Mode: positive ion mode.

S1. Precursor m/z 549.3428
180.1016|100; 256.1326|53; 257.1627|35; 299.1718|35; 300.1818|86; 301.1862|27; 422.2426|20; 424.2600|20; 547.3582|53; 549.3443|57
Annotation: Unknown. Observed at 432 s.

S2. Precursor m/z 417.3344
118.0875|53; 130.0651|60; 131.0866|51 (C10H11+); 147.1168|70 (C11H15+); 149.1316|50 (C11H17+); 159.1157|77 (C12H15+); 161.1314|54 (C12H17+); 211.1469|87 (C16H19+); 215.1779|55 (C16H23+); 381.3124|100 (C27H41O+)
Annotation: Likely 5beta-cholestane-3alpha,7alpha,12alpha,24,26-pentol, CC(CO)C(O)CCC(C)C1CCC2C3C(O)CC4CC(O)CCC4(C)C3CC(O)C12C or a close isomer (C27H48O5, [M+H-2H2O]+). Observed at 435 s.

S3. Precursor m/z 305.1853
149.0955|100 (C10H13O+); 151.0084|14; 151.0771|17; 180.1019|65 (C10H14NO2+); 191.1039|20; 200.1421|14 (C14H18N+); 209.1102|16; 247.1329|16 (C15H19O3+); 259.1852|14; 276.1360|16
Annotation: Likely formula C17H24N2O3 ([M+H]+, ion C17H25N2O3+). Observed at 436 s.

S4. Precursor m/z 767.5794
135.1172|3; 261.1847|3; 321.2561|3; 339.2671|13 (C24H35O+); 340.2690|4; 357.2784|100 (C24H37O2+); 358.2810|22; 359.2823|3; 375.2883|7 (C24H39O3+); 376.2908|3
Annotation: Tentatively CC(CCC(=O)OC1CCC2(C)C(CCC3C2CC(O)C2(C)C(C(C)CCC(=O)O)CCC32)C1)C1CCC2C3CCC4CC(O)CCC4(C)C3CC(O)C12C or a related isomer (C48H78O7, [M+H]+). Class: Steroids and steroid derivatives. Observed at 440 s.
Candidates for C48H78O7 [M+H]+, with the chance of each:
  CC(CCC(=O)OC1CCC2(C)C(C1)CC(O)C1C2CCC2(C)C(C(C)CCC(=O)O)CCC12)C1CCC2C3C(O)CC4CC(O)CCC4(C)C3CCC12C 0.12
  CC(CCC(=O)OC1CCC2(C)C(CCC3C2CC(O)C2(C)C(C(C)CCC(=O)O)CCC32)C1)C1CCC2C3CCC4CC(O)CCC4(C)C3CC(O)C12C 0.08
  CC(CCC(=O)O)C1CCC2C3C(O)CC4CC(OC(=O)CCC(C)C5CCC6C7CCC8CC(O)CCC8(C)C7CC(O)C56C)CCC4(C)C3CCC12C 0.03
  CC(CCC(=O)OC1CCC2(C)C(C1)CC(O)C1C2CCC2(C)C(C(C)CCC(=O)O)CCC12)C1CCC2C3CC(O)C4CC(O)CCC4(C)C3CCC12C 0.03
  CC(CCC(=O)OC1CC2CC(O)CCC2(C)C2CCC3(C)C(C(C)CCC(=O)O)CCC3C12)C1CCC2C3C(O)CC4CC(O)CCC4(C)C3CCC12C 0.03
  other 0.71

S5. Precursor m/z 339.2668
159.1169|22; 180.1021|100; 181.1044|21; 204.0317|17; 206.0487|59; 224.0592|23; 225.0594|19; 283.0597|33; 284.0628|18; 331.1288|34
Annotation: Small ions: 159.1169 C12H15+. Observed at 441 s.

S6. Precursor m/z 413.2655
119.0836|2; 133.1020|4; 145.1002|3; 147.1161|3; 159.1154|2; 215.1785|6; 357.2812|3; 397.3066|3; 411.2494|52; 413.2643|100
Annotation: Ion formula probably C24H38NaO4+. Observed at 450 s.

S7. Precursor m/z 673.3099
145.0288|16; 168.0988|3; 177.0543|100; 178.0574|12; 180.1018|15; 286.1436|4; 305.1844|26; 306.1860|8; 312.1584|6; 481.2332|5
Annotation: Candidate ion formulas, none certain: C38H45N2O9+ 0.16. Observed at 452 s.

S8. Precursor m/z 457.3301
119.0829|15; 135.1186|14; 147.1176|21 (C11H15+); 149.0966|17 (C10H13O+); 165.0909|100 (C10H13O2+); 180.1037|19; 187.1487|13 (C14H19+); 255.2113|17 (C19H27+); 455.3180|16; 457.3257|15
Annotation: Ion formula probably C29H45O4+. Observed at 460 s.
Candidates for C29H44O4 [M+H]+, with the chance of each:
  CC(=CCCC(C)=CCCC1(C)CCc2c(C)c(O)c(C)c(C)c2O1)CCC=C(CO)CO 0.38
  CC(=O)OC1CCC2(C)C(=CCC3C2CCC2(C)C(C(C)C4CCC(C)C(=O)O4)CCC32)C1 0.08
  CC(=O)OC1CCC2(C)C(=CCC3C2CCC2(C)C(C(C)C4OC4C(=O)C(C)C)CCC32)C1 0.05
  other 0.49

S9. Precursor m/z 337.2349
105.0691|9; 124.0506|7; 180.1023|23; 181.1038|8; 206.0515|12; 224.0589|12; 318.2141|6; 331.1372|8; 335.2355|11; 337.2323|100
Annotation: Unknown. Observed at 461 s.

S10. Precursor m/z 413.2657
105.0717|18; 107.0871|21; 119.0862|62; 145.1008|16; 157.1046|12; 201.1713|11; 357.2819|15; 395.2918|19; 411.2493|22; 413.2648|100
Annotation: Ion formula probably C24H38NaO4+. A better scan would help confirm this. Observed at 467 s.

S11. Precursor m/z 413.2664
119.0854|23 (C9H11+); 135.0807|27 (C9H11O+); 135.1161|17 (C10H15+); 147.1152|17; 149.1298|16; 159.1145|28; 161.1298|17; 357.2754|19 (C22H38NaO2+); 411.2534|17; 413.2657|100 (C24H38NaO4+ precursor)
Annotation: Ion formula probably C24H38NaO4+. Class: Steroids and steroid derivatives. Observed at 468 s.
Candidates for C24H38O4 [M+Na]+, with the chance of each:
  Apocholic acid, CC(CCC(=O)O)C1CCC2=C3CCC4CC(O)CCC4(C)C3CC(O)C21C 0.25
  3beta,7beta-Dihydroxychol-5-en-24-oic Acid, CC(CCC(=O)O)C1CCC2C3C(O)C=C4CC(O)CCC4(C)C3CCC12C 0.03
  other 0.72

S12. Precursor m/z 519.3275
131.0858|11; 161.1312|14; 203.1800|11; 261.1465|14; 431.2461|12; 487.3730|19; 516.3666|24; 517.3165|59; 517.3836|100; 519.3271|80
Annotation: Small ions: 131.0858 C10H11+. Observed at 468 s.

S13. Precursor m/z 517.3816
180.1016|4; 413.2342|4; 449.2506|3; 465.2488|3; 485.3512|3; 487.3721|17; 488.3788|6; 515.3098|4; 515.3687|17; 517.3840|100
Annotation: Precursor loses CH2O to 487.3721. Observed at 470 s.

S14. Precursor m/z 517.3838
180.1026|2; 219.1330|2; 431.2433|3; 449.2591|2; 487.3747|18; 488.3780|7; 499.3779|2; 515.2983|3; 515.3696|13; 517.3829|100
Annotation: Precursor loses CH2O to 487.3747. Observed at 471 s.

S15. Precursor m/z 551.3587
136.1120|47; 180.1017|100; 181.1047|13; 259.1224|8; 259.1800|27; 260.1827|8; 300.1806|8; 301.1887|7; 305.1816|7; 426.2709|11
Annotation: Small ions: 136.1120 C9H14N+. Observed at 471 s.

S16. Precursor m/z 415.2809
135.1183|10; 147.1172|14 (C11H15+); 161.1300|16; 201.1613|9; 215.1801|17 (C16H23+); 247.1703|15 (C16H23O2+); 357.2766|39; 358.2780|11; 413.2666|44; 415.2801|100 (C24H40NaO4+ precursor)
Annotation: Composition C24H40NaO4+; not identified further. Class: Steroids and steroid derivatives. Observed at 473 s.

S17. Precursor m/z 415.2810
119.0856|9 (C9H11+); 135.1164|12 (C10H15+); 159.1185|10; 161.1340|13; 215.1782|27; 216.1795|10; 357.2774|26; 397.3039|12; 413.2641|33; 415.2804|100 (C24H40NaO4+ precursor)
Annotation: Composition C24H40NaO4+; not identified further. Class: Steroids and steroid derivatives. Observed at 479 s.

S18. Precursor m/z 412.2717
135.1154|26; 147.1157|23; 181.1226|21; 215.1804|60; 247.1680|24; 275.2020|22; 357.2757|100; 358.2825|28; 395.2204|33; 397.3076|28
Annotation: Not annotated. Observed at 479 s.

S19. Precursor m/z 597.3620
126.0925|4 (C7H12NO+); 166.0867|3; 180.1017|100 (C10H14NO2+); 181.1037|12; 305.1837|10; 345.1791|14; 346.1823|3; 470.2632|18 (C26H36N3O5+); 471.2672|8; 595.3483|16
Annotation: Tentatively Stercobilinogen, CCC1C(=O)NC(Cc2[nH]c(Cc3[nH]c(CC4NC(=O)C(C)C4CC)c(C)c3CCC(=O)O)c(CCC(=O)O)c2C)C1C or a related isomer (C33H48N4O6, [M+H]+). Class: Tetrapyrroles and derivatives. Observed at 481 s.
Candidates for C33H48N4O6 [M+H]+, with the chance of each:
  Stercobilinogen, CCC1C(=O)NC(Cc2[nH]c(Cc3[nH]c(CC4NC(=O)C(C)C4CC)c(C)c3CCC(=O)O)c(CCC(=O)O)c2C)C1C 0.42
  other 0.58

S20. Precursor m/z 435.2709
107.0863|22 (C8H11+); 135.1174|35 (C10H15+); 141.0672|37; 147.0446|55 (C9H7O2+); 159.1148|23; 357.2372|24; 357.2769|30 (C22H38NaO2+); 413.2382|35; 431.2448|32; 435.2691|100 (C23H40NaO6+ precursor)
Annotation: Tentatively CC(=CC(C)CC(CO)CC(C)CC(C)C(C)O)C=C(CC(C)C(=O)O)C(=O)O or a related isomer (C23H40O6, [M+Na]+). A better scan would help confirm this. Observed at 485 s.
Candidates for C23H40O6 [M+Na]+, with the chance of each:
  CC(=CC(C)CC(CO)CC(C)CC(C)C(C)O)C=C(CC(C)C(=O)O)C(=O)O 0.27
  other 0.73

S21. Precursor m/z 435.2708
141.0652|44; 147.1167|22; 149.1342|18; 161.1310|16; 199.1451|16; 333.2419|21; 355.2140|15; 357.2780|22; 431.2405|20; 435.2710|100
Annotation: Ion formula probably C23H40NaO6+. A better scan would help confirm this. Observed at 487 s.

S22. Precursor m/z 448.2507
91.0548|16 (C7H7+); 129.0694|15 (C10H9+); 132.0124|100 (C4H6NO2S+); 133.1024|15 (C10H13+); 159.1160|13 (C12H15+); 192.0327|13 (C6H10NO4S+); 388.2270|29; 402.2458|40 (C24H36NO2S+); 403.2443|14; 448.2506|50 (C25H38NO4S+ precursor)
Annotation: Ion formula probably C25H38NO4S+. A better scan would help confirm this. Observed at 488 s.

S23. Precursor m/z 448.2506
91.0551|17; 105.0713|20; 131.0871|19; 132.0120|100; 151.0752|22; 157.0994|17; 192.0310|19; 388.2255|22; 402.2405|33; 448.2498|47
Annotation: Ion formula probably C25H38NO4S+. A better scan would help confirm this. Observed at 490 s.

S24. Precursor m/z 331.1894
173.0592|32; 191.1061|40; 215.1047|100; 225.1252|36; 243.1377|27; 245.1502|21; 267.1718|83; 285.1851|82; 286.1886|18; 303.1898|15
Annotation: Composition C20H27O4+; not identified further. A better scan would help confirm this. Observed at 491 s.

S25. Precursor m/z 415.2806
119.0863|25 (C9H11+); 147.1160|29 (C11H15+); 187.1471|32; 201.1618|37; 213.1613|32; 255.2090|29; 353.3173|27; 357.2756|31 (C22H38NaO2+); 413.2644|41; 415.2788|100 (C24H40NaO4+ precursor)
Annotation: Composition C24H40NaO4+; not identified further. Observed at 494 s.

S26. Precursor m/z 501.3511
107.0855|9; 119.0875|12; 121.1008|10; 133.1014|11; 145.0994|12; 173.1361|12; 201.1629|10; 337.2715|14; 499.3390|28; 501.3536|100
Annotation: Small ions: 133.1014 C10H13+, 121.1008 C9H13+, 107.0855 C8H11+. Observed at 500 s.

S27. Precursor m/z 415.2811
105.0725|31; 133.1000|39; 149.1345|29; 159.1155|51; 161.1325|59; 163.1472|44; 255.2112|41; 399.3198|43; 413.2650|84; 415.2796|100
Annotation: Small ions: 161.1325 C12H17+. Candidate ion formulas, none certain: C24H40NaO4+ 0.19. Observed at 503 s.

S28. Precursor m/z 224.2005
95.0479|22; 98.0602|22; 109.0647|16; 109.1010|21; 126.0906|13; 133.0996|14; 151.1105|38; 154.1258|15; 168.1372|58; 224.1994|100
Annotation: Tentatively the lipid FA 10:2 amide of isobutylamine (C14H25NO, [M+H]+). Observed at 504 s.

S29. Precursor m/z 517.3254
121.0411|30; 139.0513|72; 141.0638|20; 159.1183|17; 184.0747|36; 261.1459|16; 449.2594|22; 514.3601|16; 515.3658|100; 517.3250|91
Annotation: No annotation. Observed at 505 s.

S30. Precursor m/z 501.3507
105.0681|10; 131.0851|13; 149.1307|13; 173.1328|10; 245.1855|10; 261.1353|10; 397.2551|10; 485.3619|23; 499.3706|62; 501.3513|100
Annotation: Small ions: 173.1328 C13H17+, 131.0851 C10H11+. Observed at 508 s.

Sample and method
Sample origin: Homo sapiens
Instrument: maXis
Study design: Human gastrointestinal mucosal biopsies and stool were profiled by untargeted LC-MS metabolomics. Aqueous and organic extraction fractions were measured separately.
Method: aqueous extract, maXis
Material: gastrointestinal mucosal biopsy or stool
Study: Human dataset
